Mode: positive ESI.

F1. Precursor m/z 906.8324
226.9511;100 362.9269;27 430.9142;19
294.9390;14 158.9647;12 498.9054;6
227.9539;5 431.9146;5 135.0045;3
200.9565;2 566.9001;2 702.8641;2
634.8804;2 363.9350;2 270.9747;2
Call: Likely salt cluster ion: C13H13O26Na14+. A better scan would help confirm this. Confidence 0.88. Retention time: 11.6 min.

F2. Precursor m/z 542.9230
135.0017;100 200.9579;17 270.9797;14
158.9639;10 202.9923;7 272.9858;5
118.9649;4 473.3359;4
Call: Reads as inorganic or metal-containing ion. A better scan would help confirm this. Confidence 0.73. Retention time: 11.7 min.

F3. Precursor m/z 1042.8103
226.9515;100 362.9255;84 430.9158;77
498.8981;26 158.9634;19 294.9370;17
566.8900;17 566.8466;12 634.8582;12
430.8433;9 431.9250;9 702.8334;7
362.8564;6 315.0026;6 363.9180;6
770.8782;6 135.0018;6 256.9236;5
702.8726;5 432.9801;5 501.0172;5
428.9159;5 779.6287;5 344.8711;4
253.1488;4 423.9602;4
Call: Likely salt cluster ion: C15H11O26F6Na14+. Confidence 0.94. Retention time: 11.7 min.

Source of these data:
Source given for the study: animalia
Mass spectrometer: maXis
Preparation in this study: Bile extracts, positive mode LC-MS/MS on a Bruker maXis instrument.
Method: positive mode LC-MS/MS, maXis
Material: bile
Study: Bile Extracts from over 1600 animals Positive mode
Tags: Bile Acids, Animals, Bile Salts
Repository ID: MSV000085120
